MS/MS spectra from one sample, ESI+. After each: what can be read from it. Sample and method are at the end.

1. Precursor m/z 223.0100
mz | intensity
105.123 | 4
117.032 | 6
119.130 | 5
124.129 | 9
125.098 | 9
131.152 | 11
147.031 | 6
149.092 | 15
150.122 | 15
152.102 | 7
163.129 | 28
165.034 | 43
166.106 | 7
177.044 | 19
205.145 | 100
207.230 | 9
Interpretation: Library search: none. No confident formula. Observed at 0.6 min.

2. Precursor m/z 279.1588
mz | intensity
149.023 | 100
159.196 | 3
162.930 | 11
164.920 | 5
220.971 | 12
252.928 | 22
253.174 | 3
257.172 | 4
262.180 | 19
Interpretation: Ion C16H23O4+, likely [M+H]+ of C16H22O4; structure open. Likely class: Benzene and substituted derivatives. This scan alone may not settle the call. (p = 0.90). Observed at 0.7 min.
Peak formulas, by exact mass: m/z 149.023 C8H5O3+
Candidates for C16H22O4 [M+H]+, with the chance of each: Dibutyl phthalate, CCCCOC(=O)c1ccccc1C(=O)OCCCC: 0.29; Diisobutyl phthalate, CC(C)COC(=O)c1ccccc1C(=O)OCC(C)C: 0.09; MEHP, CCCCC(CC)COC(=O)c1ccccc1C(=O)O: 0.06; Octyl hydrogen phthalate, CCCCCCCCOC(=O)c1ccccc1C(=O)O: 0.04; none of these: 0.52

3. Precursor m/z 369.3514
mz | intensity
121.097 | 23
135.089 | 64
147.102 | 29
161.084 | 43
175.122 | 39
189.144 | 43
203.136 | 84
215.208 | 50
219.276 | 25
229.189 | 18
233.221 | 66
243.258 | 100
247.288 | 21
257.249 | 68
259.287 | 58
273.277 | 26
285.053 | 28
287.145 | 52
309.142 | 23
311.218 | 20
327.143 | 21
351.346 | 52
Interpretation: Ion formula C27H45+; adduct and structure open. This scan alone may not settle the call. Much of the strong signal is not assigned to this ion. Observed at 0.4 min.

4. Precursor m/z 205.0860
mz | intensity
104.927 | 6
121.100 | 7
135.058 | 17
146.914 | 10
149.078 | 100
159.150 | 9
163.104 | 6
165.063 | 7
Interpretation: Tentative composition C12H13O3+. This scan alone may not settle the call. Much of the strong signal is not assigned to this ion. Observed at 1.2 min.

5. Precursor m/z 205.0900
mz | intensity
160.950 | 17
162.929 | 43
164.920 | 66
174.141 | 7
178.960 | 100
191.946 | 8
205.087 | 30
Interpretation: Reads as inorganic or metal-containing ion. (p = 0.80). Observed at 0.5 min.

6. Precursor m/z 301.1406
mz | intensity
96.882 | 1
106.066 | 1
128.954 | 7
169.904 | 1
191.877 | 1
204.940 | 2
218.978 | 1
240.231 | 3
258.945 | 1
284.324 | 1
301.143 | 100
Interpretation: Ion formula C16H22NaO4+; adduct and structure open. This ion alone may not settle the call. Observed at 0.9 min.

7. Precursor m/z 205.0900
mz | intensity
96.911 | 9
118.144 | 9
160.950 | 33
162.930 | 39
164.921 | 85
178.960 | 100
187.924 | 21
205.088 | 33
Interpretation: Reads as inorganic or metal-containing ion. (p = 0.80). Observed at 0.1 min.

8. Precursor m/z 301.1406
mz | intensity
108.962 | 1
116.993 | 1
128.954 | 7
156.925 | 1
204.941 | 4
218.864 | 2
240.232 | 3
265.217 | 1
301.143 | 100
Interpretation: Ion formula C16H22NaO4+; adduct and structure open. This ion alone may not settle the call. Observed at 0.6 min.

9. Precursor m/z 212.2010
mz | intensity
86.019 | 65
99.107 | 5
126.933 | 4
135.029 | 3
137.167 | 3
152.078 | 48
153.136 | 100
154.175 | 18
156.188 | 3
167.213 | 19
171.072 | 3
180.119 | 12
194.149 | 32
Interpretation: Tentative composition C13H26NO+. Much of the strong signal is not assigned to this ion. Observed at 0.3 min.

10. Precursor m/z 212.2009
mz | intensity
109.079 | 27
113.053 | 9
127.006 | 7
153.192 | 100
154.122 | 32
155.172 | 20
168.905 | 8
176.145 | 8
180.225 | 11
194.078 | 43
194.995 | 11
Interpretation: Tentative composition C13H26NO+. This scan alone may not settle the call. Much of the strong signal is not assigned to this ion. Observed at 1.0 min.

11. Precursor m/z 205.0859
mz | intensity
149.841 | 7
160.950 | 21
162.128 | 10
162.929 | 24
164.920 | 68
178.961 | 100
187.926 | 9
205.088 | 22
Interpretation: Reads as inorganic or metal-containing ion. (p = 0.80). Observed at 0.9 min.

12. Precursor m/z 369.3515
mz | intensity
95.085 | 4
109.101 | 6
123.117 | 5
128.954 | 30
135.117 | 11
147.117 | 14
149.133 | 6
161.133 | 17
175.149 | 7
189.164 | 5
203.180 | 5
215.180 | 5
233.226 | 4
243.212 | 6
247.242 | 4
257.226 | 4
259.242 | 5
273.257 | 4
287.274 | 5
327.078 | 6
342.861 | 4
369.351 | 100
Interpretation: Tentatively Cholesterol, CC(C)CCCC(C)C1CCC2C3CC=C4CC(O)CCC4(C)C3CCC12C (C27H46O, [M+H-H2O]+). Likely class: Steroids and steroid derivatives. (p = 0.56). Observed at 1.3 min.
Peak formulas, by exact mass: m/z 369.351 C27H45+ precursor; m/z 287.274 C21H35+; m/z 273.257 C20H33+; m/z 259.242 C19H31+; m/z 257.226 C19H29+; m/z 247.242 C18H31+; m/z 243.212 C18H27+; m/z 233.226 C17H29+; m/z 215.180 C16H23+; m/z 203.180 C15H23+; m/z 189.164 C14H21+; m/z 175.149 C13H19+; m/z 161.133 C12H17+; m/z 149.133 C11H17+; m/z 147.117 C11H15+; m/z 135.117 C10H15+; m/z 123.117 C9H15+; m/z 109.101 C8H13+; m/z 95.085 C7H11+
Candidates for C27H46O [M+H-H2O]+, with the chance of each: Cholesterol, CC(C)CCCC(C)C1CCC2C3CC=C4CC(O)CCC4(C)C3CCC12C: 0.56; none of these: 0.44

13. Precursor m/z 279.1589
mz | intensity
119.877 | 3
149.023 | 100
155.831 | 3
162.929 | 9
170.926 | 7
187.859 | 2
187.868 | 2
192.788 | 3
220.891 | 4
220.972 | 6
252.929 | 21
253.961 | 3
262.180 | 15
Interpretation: Ion C16H23O4+, likely [M+H]+ of C16H22O4; structure open. Likely class: Benzene and substituted derivatives. This scan alone may not settle the call. (p = 0.91). Observed at 1.4 min.
Peak formulas, by exact mass: m/z 149.023 C8H5O3+
Candidates for C16H22O4 [M+H]+, with the chance of each: Dibutyl phthalate, CCCCOC(=O)c1ccccc1C(=O)OCCCC: 0.30; Diisobutyl phthalate, CC(C)COC(=O)c1ccccc1C(=O)OCC(C)C: 0.10; MEHP, CCCCC(CC)COC(=O)c1ccccc1C(=O)O: 0.07; Octyl hydrogen phthalate, CCCCCCCCOC(=O)c1ccccc1C(=O)O: 0.05; none of these: 0.48

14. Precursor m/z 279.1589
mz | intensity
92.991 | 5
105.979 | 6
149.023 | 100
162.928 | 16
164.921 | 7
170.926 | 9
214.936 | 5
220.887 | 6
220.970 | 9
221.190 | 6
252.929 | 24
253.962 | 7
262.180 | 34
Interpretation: Ion C16H23O4+, likely [M+H]+ of C16H22O4; structure open. Likely class: Benzene and substituted derivatives. This scan alone may not settle the call. (p = 0.90). Observed at 0.2 min.
Peak formulas, by exact mass: m/z 149.023 C8H5O3+
Candidates for C16H22O4 [M+H]+, with the chance of each: Dibutyl phthalate, CCCCOC(=O)c1ccccc1C(=O)OCCCC: 0.29; Diisobutyl phthalate, CC(C)COC(=O)c1ccccc1C(=O)OCC(C)C: 0.09; MEHP, CCCCC(CC)COC(=O)c1ccccc1C(=O)O: 0.06; Octyl hydrogen phthalate, CCCCCCCCOC(=O)c1ccccc1C(=O)O: 0.04; none of these: 0.52

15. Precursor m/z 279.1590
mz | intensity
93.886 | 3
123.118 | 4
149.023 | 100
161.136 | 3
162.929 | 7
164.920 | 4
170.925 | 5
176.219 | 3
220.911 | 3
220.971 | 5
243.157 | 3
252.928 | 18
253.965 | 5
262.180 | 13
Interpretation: Ion C16H23O4+, likely [M+H]+ of C16H22O4; structure open. Likely class: Benzene and substituted derivatives. This scan alone may not settle the call. (p = 0.90). Observed at 1.1 min.
Peak formulas, by exact mass: m/z 149.023 C8H5O3+
Candidates for C16H22O4 [M+H]+, with the chance of each: Dibutyl phthalate, CCCCOC(=O)c1ccccc1C(=O)OCCCC: 0.29; Diisobutyl phthalate, CC(C)COC(=O)c1ccccc1C(=O)OCC(C)C: 0.09; MEHP, CCCCC(CC)COC(=O)c1ccccc1C(=O)O: 0.06; Octyl hydrogen phthalate, CCCCCCCCOC(=O)c1ccccc1C(=O)O: 0.04; none of these: 0.52

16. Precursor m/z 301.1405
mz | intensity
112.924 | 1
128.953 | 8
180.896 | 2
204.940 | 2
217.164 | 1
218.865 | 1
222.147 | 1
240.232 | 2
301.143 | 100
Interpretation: Ion formula C16H22NaO4+; adduct and structure open. This ion alone may not settle the call. Observed at 1.1 min.

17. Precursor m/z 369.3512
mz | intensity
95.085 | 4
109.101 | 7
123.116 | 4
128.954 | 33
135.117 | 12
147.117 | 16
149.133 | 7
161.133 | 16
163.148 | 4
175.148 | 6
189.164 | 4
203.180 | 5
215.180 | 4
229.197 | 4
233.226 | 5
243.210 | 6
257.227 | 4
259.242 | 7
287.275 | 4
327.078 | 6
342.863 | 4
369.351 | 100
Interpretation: Tentatively Cholesterol, CC(C)CCCC(C)C1CCC2C3CC=C4CC(O)CCC4(C)C3CCC12C (C27H46O, [M+H-H2O]+). Likely class: Steroids and steroid derivatives. (p = 0.58). Observed at 0.9 min.
Peak formulas, by exact mass: m/z 369.351 C27H45+ precursor; m/z 287.275 C21H35+; m/z 259.242 C19H31+; m/z 257.227 C19H29+; m/z 243.210 C18H27+; m/z 233.226 C17H29+; m/z 215.180 C16H23+; m/z 203.180 C15H23+; m/z 189.164 C14H21+; m/z 175.148 C13H19+; m/z 163.148 C12H19+; m/z 161.133 C12H17+; m/z 149.133 C11H17+; m/z 147.117 C11H15+; m/z 135.117 C10H15+; m/z 123.116 C9H15+; m/z 109.101 C8H13+; m/z 95.085 C7H11+
Candidates for C27H46O [M+H-H2O]+, with the chance of each: Cholesterol, CC(C)CCCC(C)C1CCC2C3CC=C4CC(O)CCC4(C)C3CCC12C: 0.58; none of these: 0.42

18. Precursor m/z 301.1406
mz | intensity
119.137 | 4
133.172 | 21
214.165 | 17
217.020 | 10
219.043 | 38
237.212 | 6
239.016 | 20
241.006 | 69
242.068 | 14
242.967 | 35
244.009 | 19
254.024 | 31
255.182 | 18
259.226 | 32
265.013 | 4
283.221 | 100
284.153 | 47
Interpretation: Ion formula C16H22NaO4+; adduct and structure open. This ion alone may not settle the call. Much of the strong signal is not assigned to this ion. Observed at 0.6 min.

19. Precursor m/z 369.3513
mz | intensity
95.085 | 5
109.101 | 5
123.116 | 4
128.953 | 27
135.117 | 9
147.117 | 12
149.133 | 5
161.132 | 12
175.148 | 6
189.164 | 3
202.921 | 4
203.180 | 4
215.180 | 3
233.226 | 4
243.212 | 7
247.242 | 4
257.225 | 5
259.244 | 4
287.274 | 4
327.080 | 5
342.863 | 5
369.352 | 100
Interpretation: Tentatively Cholesterol, CC(C)CCCC(C)C1CCC2C3CC=C4CC(O)CCC4(C)C3CCC12C (C27H46O, [M+H-H2O]+). Likely class: Steroids and steroid derivatives. (p = 0.58). Observed at 0.2 min.
Peak formulas, by exact mass: m/z 369.352 C27H45+ precursor; m/z 287.274 C21H35+; m/z 257.225 C19H29+; m/z 247.242 C18H31+; m/z 243.212 C18H27+; m/z 233.226 C17H29+; m/z 215.180 C16H23+; m/z 203.180 C15H23+; m/z 189.164 C14H21+; m/z 175.148 C13H19+; m/z 161.132 C12H17+; m/z 149.133 C11H17+; m/z 147.117 C11H15+; m/z 135.117 C10H15+; m/z 123.116 C9H15+; m/z 109.101 C8H13+; m/z 95.085 C7H11+
Candidates for C27H46O [M+H-H2O]+, with the chance of each: Cholesterol, CC(C)CCCC(C)C1CCC2C3CC=C4CC(O)CCC4(C)C3CCC12C: 0.58; none of these: 0.42

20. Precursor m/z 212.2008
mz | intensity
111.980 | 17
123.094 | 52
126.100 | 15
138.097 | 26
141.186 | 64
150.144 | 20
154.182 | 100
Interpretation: Tentative composition C13H26NO+. Much of the strong signal is not assigned to this ion. Observed at 0.8 min.

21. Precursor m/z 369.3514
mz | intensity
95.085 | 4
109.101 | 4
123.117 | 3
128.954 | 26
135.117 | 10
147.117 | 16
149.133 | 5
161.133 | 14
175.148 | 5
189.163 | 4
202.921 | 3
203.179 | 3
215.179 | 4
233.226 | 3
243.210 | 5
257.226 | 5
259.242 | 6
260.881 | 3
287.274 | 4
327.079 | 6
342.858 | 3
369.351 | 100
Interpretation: Tentatively Cholesterol, CC(C)CCCC(C)C1CCC2C3CC=C4CC(O)CCC4(C)C3CCC12C (C27H46O, [M+H-H2O]+). Likely class: Steroids and steroid derivatives. (p = 0.58). Observed at 0.4 min.
Peak formulas, by exact mass: m/z 369.351 C27H45+ precursor; m/z 287.274 C21H35+; m/z 259.242 C19H31+; m/z 257.226 C19H29+; m/z 243.210 C18H27+; m/z 233.226 C17H29+; m/z 215.179 C16H23+; m/z 203.179 C15H23+; m/z 189.163 C14H21+; m/z 175.148 C13H19+; m/z 161.133 C12H17+; m/z 149.133 C11H17+; m/z 147.117 C11H15+; m/z 135.117 C10H15+; m/z 123.117 C9H15+; m/z 109.101 C8H13+; m/z 95.085 C7H11+
Candidates for C27H46O [M+H-H2O]+, with the chance of each: Cholesterol, CC(C)CCCC(C)C1CCC2C3CC=C4CC(O)CCC4(C)C3CCC12C: 0.58; none of these: 0.42

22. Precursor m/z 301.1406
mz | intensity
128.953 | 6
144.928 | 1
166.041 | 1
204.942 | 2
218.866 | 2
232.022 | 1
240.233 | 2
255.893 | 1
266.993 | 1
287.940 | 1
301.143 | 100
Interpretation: Ion formula C16H22NaO4+; adduct and structure open. This ion alone may not settle the call. Observed at 1.3 min.

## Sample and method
MS platform: LTQ Velos ETD
Study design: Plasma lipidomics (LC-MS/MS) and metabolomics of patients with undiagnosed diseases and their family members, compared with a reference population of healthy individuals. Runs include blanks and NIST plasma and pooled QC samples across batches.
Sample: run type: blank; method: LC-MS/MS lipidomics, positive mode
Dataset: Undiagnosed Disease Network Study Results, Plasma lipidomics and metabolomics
